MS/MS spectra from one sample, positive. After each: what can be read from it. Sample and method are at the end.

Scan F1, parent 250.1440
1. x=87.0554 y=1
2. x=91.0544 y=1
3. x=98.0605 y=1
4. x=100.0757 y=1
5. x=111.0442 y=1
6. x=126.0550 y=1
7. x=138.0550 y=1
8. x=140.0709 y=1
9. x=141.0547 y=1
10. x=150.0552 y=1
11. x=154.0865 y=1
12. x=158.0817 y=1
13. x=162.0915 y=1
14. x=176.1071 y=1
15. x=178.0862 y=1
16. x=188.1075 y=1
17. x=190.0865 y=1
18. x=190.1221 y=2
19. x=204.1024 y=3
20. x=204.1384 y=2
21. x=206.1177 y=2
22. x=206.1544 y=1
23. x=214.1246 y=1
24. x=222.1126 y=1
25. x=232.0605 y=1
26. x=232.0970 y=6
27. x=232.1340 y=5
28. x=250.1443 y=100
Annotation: Assigned ions: 232.1340 C14H18NO2+, 206.1177 C12H16NO2+, 204.1024 C12H14NO2+, 190.1221 C12H16NO+. The ion is C14H20NO3+. Estimated probability 1.00. Elutes at 1.5 min.

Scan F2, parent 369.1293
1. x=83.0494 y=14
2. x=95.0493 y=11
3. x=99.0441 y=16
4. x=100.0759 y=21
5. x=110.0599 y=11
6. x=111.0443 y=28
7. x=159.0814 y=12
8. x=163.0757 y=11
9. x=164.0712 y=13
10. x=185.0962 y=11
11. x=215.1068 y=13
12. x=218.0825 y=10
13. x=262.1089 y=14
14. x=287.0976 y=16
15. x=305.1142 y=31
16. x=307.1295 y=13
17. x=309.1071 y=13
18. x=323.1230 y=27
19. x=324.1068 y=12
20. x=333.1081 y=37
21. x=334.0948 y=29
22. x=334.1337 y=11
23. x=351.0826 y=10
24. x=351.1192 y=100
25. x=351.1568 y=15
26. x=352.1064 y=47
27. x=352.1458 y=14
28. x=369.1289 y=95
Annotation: Ion C16H21N2O8+, likely [M+H]+ of C16H20N2O8; structure open. This scan alone may not settle the call. Estimated probability 0.81. Elutes at 1.3 min.

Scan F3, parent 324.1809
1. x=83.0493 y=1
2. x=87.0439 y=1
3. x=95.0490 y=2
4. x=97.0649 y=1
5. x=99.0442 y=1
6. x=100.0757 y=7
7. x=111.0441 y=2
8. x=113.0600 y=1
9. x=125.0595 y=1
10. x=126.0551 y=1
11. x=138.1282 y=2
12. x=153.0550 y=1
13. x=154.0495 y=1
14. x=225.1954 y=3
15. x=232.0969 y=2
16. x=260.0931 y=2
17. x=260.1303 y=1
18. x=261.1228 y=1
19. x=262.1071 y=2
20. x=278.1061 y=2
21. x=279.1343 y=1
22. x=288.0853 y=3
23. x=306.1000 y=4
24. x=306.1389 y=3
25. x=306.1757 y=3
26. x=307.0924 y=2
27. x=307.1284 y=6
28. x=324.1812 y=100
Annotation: Tentative composition C17H26NO5+. This scan alone may not settle the call. Elutes at 1.5 min.

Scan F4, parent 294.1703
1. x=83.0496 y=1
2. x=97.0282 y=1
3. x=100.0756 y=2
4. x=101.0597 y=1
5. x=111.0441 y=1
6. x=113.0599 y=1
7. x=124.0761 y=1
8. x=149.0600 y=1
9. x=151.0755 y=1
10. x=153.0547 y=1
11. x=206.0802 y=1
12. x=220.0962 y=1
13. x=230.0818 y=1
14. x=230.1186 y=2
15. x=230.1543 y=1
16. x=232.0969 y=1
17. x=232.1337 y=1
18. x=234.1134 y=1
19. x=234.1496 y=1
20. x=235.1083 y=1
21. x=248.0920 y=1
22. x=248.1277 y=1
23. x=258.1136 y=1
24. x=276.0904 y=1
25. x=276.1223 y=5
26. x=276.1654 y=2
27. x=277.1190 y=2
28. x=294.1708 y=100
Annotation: Tentative composition C16H24NO4+. Estimated probability 0.79. Elutes at 1.5 min.

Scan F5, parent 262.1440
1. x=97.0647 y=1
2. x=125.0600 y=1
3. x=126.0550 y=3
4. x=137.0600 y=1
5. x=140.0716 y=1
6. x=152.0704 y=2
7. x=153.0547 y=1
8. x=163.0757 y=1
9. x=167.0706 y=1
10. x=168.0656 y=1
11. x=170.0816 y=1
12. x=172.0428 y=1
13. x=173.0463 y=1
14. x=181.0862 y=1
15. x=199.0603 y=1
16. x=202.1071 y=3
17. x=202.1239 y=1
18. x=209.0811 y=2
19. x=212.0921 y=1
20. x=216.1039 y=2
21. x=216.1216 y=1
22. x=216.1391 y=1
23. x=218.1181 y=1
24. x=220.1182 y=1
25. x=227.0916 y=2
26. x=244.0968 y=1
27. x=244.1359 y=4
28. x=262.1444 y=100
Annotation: Fragments: 168.0656 C8H10NO3+, 167.0706 C9H11O3+, 152.0704 C8H10NO2+, 126.0550 C6H8NO2+. Tentative composition C15H20NO3+. Estimated probability 0.79. Elutes at 1.6 min.

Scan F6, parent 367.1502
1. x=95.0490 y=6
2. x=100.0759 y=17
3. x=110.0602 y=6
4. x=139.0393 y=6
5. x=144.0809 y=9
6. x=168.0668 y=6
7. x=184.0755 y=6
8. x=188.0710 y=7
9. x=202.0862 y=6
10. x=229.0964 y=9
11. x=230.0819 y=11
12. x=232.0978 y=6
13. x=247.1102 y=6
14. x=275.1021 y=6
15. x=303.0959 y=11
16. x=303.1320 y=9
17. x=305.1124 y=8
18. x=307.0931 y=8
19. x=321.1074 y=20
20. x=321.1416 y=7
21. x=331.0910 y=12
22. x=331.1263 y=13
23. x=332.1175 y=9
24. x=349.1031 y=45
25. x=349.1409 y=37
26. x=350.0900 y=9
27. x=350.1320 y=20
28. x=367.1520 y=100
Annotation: The ion is C17H23N2O7+. This scan alone may not settle the call. Elutes at 1.4 min.

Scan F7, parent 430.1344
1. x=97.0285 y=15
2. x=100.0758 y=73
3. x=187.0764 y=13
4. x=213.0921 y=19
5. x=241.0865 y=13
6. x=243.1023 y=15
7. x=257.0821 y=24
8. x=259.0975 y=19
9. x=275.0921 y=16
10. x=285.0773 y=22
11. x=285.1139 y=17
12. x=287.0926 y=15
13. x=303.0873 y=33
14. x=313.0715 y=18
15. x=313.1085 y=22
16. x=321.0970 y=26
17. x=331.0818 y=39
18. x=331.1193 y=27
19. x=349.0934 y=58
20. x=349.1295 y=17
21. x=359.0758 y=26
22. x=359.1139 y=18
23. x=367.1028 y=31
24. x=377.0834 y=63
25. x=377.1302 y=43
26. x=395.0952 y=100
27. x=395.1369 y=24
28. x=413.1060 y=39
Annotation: Fragment formulas: 367.1028 C17H19O9+, 359.0758 C18H15O8+, 331.0818 C17H15O7+, 303.0873 C16H15O6+. The ion is C18H24NO11+. Estimated probability 0.99. Elutes at 1.5 min.

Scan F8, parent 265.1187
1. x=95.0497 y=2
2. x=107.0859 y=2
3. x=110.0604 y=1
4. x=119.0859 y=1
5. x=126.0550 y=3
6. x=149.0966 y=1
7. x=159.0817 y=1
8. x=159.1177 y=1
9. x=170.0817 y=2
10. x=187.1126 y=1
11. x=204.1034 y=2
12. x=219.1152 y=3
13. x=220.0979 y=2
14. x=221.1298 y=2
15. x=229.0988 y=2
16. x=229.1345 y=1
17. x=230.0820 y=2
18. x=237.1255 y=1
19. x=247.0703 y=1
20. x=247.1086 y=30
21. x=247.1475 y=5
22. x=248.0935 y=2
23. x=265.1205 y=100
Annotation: Ranked ion formulas (unconfirmed): C13H17N2O4+, score 0.94. If right, neutral C13H16N2O4, [M+H]+. Precursor loses H2O to 247.1086. Small ions: 170.0817 C8H12NO3+, 126.0550 C6H8NO2+, 95.0497 C6H7O+. Elutes at 1.3 min.

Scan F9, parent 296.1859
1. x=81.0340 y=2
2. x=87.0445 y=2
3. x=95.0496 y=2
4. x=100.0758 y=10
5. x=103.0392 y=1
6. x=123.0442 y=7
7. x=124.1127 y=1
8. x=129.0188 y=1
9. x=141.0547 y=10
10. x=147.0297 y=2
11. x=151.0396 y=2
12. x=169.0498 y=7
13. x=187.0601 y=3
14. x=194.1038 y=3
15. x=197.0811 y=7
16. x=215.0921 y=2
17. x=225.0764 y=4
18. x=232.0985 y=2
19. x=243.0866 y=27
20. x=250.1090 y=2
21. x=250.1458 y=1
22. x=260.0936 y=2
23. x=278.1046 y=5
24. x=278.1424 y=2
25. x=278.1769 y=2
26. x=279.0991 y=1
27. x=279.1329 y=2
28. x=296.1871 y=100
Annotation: The ion is C16H26NO4+. This scan alone may not settle the call. Elutes at 1.6 min.

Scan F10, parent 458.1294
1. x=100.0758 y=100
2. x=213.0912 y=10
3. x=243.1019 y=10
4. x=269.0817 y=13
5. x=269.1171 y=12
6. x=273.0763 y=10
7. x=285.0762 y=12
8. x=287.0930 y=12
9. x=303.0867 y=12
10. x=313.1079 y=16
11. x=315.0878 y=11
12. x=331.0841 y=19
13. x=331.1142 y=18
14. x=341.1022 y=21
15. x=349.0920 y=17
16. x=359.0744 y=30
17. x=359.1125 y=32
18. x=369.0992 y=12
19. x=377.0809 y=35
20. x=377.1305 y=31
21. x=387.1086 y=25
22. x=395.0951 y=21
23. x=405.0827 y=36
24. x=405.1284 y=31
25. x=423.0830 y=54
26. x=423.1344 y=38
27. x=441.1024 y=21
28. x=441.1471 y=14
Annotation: Precursor loses NH3 to 441.1024. Small ions: 100.0758 C5H10NO+. Elutes at 1.7 min.

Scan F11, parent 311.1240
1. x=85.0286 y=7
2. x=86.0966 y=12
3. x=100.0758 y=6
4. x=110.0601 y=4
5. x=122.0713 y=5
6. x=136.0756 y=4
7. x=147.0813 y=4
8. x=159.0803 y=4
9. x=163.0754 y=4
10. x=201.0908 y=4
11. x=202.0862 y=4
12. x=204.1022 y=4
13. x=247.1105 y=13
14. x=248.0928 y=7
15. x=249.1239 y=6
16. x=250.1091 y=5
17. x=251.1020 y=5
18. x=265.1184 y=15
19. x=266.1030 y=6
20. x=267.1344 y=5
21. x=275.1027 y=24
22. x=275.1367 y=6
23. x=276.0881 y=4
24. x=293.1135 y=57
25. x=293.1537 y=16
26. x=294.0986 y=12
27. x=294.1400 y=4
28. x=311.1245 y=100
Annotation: Peaks explained: 293.1135 C14H17N2O5+, 275.1027 C14H15N2O4+. Ion C14H19N2O6+, likely [M+H]+ of C14H18N2O6; structure open. Estimated probability 0.84. Elutes at 1.4 min.

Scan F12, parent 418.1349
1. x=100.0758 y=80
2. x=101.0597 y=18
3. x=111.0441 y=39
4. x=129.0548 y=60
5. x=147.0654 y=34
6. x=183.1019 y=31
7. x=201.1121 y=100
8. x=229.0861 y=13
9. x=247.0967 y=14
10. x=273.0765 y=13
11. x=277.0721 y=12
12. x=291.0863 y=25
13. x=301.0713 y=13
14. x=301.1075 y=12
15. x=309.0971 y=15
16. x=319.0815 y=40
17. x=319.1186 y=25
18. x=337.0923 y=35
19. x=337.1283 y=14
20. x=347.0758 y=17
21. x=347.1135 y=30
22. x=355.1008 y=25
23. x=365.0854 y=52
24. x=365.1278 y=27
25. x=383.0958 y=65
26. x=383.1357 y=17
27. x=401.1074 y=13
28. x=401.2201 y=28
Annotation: Tentative composition C17H24NO11+. Estimated probability 0.90. Elutes at 1.6 min.

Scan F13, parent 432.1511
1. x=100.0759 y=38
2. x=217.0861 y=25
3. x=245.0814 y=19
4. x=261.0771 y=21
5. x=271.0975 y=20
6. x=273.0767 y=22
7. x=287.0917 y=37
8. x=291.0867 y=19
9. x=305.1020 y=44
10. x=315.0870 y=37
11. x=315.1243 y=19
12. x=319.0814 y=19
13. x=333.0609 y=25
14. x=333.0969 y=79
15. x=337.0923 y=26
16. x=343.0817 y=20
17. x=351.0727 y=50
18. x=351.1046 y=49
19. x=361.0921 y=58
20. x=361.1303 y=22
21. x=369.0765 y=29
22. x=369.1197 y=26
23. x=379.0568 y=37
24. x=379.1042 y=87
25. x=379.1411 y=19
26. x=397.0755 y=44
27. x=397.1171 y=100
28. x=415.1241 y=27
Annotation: The ion is C18H26NO11+. Estimated probability 0.99. Elutes at 1.3 min.

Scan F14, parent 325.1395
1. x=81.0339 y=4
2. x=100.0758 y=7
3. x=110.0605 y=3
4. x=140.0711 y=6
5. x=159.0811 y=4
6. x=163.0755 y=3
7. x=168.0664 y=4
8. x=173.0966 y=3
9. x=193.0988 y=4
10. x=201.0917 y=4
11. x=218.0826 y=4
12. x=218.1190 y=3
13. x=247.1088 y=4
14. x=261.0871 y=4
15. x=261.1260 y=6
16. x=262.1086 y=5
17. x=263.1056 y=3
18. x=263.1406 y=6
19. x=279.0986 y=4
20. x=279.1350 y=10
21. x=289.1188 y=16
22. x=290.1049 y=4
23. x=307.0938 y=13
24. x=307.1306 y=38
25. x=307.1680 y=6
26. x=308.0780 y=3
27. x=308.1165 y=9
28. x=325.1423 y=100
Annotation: Precursor loses 2 H2O to 289.1188, CH2O2 to 279.1350, C2H6O to 279.0986. Small ions: 140.0711 C7H10NO2+, 100.0758 C5H10NO+, 81.0339 C5H5O+. Elutes at 1.6 min.

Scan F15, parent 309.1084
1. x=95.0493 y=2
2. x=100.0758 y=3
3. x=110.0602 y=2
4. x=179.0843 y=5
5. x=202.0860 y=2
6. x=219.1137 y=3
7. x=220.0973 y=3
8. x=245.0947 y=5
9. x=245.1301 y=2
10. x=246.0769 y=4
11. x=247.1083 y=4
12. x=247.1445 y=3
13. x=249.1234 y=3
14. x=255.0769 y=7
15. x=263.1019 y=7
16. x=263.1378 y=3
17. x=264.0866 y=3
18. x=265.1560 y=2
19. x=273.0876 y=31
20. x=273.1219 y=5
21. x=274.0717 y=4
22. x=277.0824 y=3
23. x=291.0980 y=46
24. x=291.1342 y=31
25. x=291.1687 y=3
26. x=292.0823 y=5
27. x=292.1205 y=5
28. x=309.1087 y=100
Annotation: Assigned ions: 291.0980 C14H15N2O5+, 273.0876 C14H13N2O4+. Ion C14H17N2O6+, likely [M+H]+ of C14H16N2O6; structure open. Estimated probability 0.86. Elutes at 1.5 min.

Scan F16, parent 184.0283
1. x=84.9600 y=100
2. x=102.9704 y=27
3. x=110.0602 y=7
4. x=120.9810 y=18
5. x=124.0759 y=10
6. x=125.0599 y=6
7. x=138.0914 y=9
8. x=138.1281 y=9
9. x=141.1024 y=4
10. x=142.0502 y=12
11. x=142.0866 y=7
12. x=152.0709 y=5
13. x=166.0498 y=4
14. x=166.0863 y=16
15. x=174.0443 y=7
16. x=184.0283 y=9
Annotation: Likely inorganic or metal-containing ion. This scan alone may not settle the call. Estimated probability 0.78. Elutes at 1.7 min.

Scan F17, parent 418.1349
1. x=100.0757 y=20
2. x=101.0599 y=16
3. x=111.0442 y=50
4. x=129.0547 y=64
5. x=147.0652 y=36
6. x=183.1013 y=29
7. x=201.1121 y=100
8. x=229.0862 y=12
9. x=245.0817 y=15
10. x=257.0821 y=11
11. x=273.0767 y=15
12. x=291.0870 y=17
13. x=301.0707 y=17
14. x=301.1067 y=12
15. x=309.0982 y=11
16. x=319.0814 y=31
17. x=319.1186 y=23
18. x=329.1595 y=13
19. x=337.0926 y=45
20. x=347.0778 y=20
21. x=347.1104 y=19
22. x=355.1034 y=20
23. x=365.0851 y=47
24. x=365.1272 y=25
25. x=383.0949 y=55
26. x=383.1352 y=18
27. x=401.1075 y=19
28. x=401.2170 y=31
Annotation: Fragment formulas: 337.0926 C16H17O8+, 319.0814 C16H15O7+, 201.1121 C10H17O4+, 147.0652 C6H11O4+, 129.0547 C6H9O3+, 111.0442 C6H7O2+. Ion C17H24NO11+, likely [M+NH4]+ of C17H20O11; structure open. Estimated probability 0.89. Elutes at 1.3 min.

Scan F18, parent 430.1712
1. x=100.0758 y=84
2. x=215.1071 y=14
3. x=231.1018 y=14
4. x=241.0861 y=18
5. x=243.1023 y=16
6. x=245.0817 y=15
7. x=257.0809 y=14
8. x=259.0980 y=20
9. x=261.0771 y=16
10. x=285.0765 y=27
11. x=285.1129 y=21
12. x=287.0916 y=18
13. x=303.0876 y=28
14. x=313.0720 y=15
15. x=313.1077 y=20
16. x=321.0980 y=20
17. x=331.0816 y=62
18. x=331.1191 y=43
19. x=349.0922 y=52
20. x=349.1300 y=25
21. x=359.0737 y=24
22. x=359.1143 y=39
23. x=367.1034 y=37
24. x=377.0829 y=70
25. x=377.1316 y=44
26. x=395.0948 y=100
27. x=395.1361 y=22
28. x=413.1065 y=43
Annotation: The ion is C19H28NO10+. Estimated probability 0.99. Elutes at 1.5 min.

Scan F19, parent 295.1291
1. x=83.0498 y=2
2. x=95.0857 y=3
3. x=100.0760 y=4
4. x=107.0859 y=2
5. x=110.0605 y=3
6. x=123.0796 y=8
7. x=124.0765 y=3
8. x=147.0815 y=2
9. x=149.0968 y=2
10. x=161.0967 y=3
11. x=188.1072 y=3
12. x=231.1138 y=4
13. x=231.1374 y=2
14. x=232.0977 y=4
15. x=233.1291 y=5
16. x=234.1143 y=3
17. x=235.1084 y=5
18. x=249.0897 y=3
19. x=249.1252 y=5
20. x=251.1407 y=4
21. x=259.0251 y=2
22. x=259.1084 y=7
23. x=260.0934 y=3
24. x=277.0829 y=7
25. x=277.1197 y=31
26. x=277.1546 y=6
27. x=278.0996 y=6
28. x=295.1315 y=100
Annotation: Precursor loses H2O to 277.1197, 2 H2O to 259.1084, C2H4O2 to 235.1084, CH2O2 + H2O to 231.1138. Small ions: 110.0605 C6H8NO+, 100.0760 C5H10NO+, 95.0857 C7H11+. Elutes at 1.5 min.

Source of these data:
Source given for the study: environmental samples
Acquired on: Q Exactive
Study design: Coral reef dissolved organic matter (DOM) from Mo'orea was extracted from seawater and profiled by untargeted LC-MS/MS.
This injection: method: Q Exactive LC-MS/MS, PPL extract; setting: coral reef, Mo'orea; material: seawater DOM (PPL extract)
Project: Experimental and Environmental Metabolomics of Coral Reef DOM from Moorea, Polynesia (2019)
